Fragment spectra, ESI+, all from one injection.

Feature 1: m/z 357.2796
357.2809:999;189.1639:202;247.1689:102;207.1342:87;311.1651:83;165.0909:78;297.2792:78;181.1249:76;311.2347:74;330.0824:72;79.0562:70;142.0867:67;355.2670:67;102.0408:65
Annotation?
Best ion formula, uncertain: C24H37O2+. This scan alone may not settle the call. Retention 481 s.

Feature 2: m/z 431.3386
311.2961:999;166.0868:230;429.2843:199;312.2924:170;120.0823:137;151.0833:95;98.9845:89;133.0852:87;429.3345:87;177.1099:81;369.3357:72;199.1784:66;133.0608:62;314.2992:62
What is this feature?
By mass alone: 120.0823 C8H10N+. Retention 481 s.

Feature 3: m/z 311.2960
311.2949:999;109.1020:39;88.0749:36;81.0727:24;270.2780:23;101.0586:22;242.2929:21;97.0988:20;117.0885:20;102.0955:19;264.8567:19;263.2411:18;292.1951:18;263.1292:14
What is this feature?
Best ion formula, uncertain: C20H39O2+. This scan alone may not settle the call. Retention 483 s.

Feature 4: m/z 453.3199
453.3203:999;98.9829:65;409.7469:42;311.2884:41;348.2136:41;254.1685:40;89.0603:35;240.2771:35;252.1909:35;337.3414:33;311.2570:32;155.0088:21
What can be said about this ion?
Best ion formula, uncertain: C26H45O6+. This scan alone may not settle the call. Retention 483 s.

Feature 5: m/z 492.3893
311.2946:999 C20H39O2+ (C6H15NO5 lost);283.2639:179 C18H35O2+;458.3652:163;457.3548:103 C26H49O6+ (H2O + NH3 lost);167.1076:94 C10H15O2+;309.3222:91;473.3575:88;133.0885:78;163.1007:78;227.2109:78;89.0573:75;127.1513:75;209.0975:75;173.0240:69
What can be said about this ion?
Likely 2-[2-[2-(2-octadecanoyloxyethoxy)ethoxy]ethoxy]acetic acid, CCCCCCCCCCCCCCCCCC(=O)OCCOCCOCCOCC(=O)O or a close isomer (C26H50O7, [M+NH4]+). This scan alone may not settle the call. Retention 485 s.
Ranked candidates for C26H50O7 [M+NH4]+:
  2-[2-[2-(2-octadecanoyloxyethoxy)ethoxy]ethoxy]acetic acid, CCCCCCCCCCCCCCCCCC(=O)OCCOCCOCCOCC(=O)O, p=0.73
  other, p=0.27

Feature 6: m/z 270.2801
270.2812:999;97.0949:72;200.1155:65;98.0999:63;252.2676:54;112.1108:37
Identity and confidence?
Best ion formula, uncertain: C17H36NO+. This scan alone may not settle the call. Retention 488 s.

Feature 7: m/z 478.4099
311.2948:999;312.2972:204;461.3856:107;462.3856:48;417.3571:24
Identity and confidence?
Ion formula C26H56NO6+; adduct and structure open. Much of the strong signal is not assigned to this ion. Retention 492 s.

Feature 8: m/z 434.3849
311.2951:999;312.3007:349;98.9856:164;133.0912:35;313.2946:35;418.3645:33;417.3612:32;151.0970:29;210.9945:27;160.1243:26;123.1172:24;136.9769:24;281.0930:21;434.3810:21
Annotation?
Ion formula C24H52NO5+; adduct and structure open. Much of the strong signal is not assigned to this ion. Retention 492 s.

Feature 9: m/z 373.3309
311.2945:999 C20H39O2+ (C2H6O2 lost);312.2986:285;285.0236:105;373.3315:104 C22H45O4+ precursor;154.1434:76;311.2542:76;107.0705:61 C4H11O3+;299.0547:61;109.1023:56 C8H13+;135.1210:54;167.1468:54;311.1559:53;232.1252:46;196.0853:45
What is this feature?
C22H45O4+; most likely C22H44O4 as [M+H]+. No structure assigned. This scan alone may not settle the call. Retention 495 s.
Ranked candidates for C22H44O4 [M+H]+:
  2-(2-hydroxyethoxy)ethyl octadecanoate, CCCCCCCCCCCCCCCCCC(=O)OCCOCCO, p=0.29
  2-(2-hydroxyethoxy)ethyl 16-methylheptadecanoate, CC(C)CCCCCCCCCCCCCCC(=O)OCCOCCO, p=0.14
  2-(2-hydroxyethoxy)ethyl 2-octyldecanoate, CCCCCCCCC(CCCCCCCC)C(=O)OCCOCCO, p=0.04
  other, p=0.53

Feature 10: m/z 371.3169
129.0559:999 C6H9O3+;147.0653:358 C6H11O4+;111.0453:337 C6H7O2+;285.0095:152;259.1945:131;241.1781:129;199.0304:108;148.0794:89;146.1062:87;309.2573:87;369.3392:87;91.0587:79;352.3570:74;217.1786:71
Identity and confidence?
Ion formula C22H43O4+; adduct and structure open. This scan alone may not settle the call. Retention 502 s.

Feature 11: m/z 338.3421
338.3432:999 C22H44NO+ precursor;321.3154:193 C22H41O+ (NH3 lost);303.3063:78 C22H39+ (H2O + NH3 lost);97.1034:70;322.3220:40;111.0821:37;111.1170:37 C8H15+;97.0661:36 C6H9O+;83.0867:34 C6H11+;128.1062:33;142.1241:31 C8H16NO+ (C14H28 lost);107.0862:27 C8H11+;109.1029:26;282.2810:26 C18H36NO+ (C4H8 lost)
What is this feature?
A weak lead: FA 22:1 amide, C22H43NO, [M+H]+. Retention 502 s.

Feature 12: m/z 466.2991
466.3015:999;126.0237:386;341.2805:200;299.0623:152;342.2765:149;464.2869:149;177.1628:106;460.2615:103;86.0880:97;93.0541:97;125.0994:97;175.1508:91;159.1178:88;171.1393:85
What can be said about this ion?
Best ion formula, uncertain: C26H44NO4S+. Retention 506 s.

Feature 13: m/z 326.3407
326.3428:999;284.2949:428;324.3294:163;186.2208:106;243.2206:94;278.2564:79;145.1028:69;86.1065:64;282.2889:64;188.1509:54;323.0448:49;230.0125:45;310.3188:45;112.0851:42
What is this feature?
Best ion formula, uncertain: C21H44NO+. Retention 507 s.

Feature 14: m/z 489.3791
311.2962:999 C20H39O2+ (C7H14O5 lost);487.3247:134;312.3004:78;98.9877:73;294.2519:69;107.0521:67;221.2270:67 C16H29+;310.0721:67;148.0750:60;486.3578:58;205.1016:56;229.1589:56 C16H21O+;113.1308:54;173.1347:54
Which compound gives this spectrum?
Ion formula C27H53O7+; adduct and structure open. This scan alone may not settle the call. Retention 509 s.

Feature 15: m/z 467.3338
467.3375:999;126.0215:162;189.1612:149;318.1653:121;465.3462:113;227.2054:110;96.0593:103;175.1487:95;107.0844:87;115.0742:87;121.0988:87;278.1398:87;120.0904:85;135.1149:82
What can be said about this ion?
Best ion formula, uncertain: C27H47O6+. This scan alone may not settle the call. Retention 510 s.

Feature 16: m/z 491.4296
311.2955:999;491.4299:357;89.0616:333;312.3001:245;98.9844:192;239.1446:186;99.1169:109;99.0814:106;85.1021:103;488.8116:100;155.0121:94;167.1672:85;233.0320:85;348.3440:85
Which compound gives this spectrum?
Ion formula C28H59O6+; adduct and structure open. This scan alone may not settle the call. Much of the strong signal is not assigned to this ion. Retention 510 s.

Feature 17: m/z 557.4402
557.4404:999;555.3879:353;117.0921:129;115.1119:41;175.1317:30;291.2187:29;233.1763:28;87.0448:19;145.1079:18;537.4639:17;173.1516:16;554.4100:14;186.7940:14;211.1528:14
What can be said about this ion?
Best ion formula, uncertain: C30H62NaO7+. This ion alone may not settle the call. Retention 511 s.

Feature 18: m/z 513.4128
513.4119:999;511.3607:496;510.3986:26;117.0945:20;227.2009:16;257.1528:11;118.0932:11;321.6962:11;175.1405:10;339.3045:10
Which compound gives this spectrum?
Best ion formula, uncertain: C28H58NaO6+. This ion alone may not settle the call. Retention 511 s.

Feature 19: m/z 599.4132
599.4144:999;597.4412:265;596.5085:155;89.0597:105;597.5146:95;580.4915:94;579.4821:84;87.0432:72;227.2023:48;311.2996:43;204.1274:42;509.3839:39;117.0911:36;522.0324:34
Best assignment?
Best ion formula, uncertain: C33H59O9+. This scan alone may not settle the call. Retention 511 s.

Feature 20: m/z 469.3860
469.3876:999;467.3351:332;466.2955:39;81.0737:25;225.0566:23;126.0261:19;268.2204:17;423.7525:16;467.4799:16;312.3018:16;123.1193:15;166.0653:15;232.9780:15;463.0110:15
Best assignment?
Best ion formula, uncertain: C26H54NaO5+. This ion alone may not settle the call. Retention 512 s.

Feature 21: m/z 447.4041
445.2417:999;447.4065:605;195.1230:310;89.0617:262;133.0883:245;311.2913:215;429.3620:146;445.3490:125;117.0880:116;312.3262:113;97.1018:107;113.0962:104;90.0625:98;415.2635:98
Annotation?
Ion formula C26H55O5+; adduct and structure open. This scan alone may not settle the call. Much of the strong signal is not assigned to this ion. Retention 512 s.

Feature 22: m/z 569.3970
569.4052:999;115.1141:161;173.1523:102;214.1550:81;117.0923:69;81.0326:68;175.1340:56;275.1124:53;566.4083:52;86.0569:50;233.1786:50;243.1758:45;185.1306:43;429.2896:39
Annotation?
By mass alone: 117.0923 C6H13O2+. Retention 512 s.

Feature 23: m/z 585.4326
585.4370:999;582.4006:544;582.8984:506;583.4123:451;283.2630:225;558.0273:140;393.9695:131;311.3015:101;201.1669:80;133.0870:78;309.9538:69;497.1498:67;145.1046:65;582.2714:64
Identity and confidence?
Best ion formula, uncertain: C33H61O8+. This scan alone may not settle the call. Much of the strong signal is not assigned to this ion. Retention 513 s.

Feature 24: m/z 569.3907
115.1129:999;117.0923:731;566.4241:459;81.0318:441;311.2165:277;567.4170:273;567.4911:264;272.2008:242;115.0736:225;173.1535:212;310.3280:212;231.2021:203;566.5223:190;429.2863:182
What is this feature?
By mass alone: 117.0923 C6H13O2+, 115.1129 C7H15O+. Retention 513 s.

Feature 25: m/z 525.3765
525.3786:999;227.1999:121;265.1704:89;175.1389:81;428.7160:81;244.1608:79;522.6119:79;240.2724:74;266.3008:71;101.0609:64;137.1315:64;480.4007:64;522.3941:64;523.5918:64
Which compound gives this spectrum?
Best ion formula, uncertain: C28H54NaO7+. This ion alone may not settle the call. Retention 515 s.

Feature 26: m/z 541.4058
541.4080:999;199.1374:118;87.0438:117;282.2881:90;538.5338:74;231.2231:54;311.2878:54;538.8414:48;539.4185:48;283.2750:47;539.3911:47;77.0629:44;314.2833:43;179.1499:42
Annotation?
By mass alone: 87.0438 C4H7O2+. Retention 515 s.

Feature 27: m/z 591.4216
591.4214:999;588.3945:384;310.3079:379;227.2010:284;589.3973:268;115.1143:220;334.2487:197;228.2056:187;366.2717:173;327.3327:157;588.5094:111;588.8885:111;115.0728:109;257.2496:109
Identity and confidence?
Unknown. Retention 516 s.

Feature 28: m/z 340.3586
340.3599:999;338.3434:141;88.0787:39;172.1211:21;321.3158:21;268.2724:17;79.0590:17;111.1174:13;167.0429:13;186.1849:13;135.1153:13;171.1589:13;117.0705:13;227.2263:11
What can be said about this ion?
Best ion formula, uncertain: C22H46NO+. This scan alone may not settle the call. Retention 518 s.

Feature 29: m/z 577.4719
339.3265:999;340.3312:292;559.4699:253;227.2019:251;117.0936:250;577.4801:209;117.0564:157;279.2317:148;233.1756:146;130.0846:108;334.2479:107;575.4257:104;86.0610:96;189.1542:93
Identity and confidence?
Best ion formula, uncertain: C38H61N2O2+. This scan alone may not settle the call. Retention 519 s.

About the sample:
Organism: Homo sapiens
Acquired on: maXis
Study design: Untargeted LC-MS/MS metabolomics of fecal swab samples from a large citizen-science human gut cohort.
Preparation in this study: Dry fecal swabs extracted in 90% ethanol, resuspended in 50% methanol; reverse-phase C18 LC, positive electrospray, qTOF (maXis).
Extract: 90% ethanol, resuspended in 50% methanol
Material: feces
Clinical group: healthy
Project: AmericanGut3K dataset
Repository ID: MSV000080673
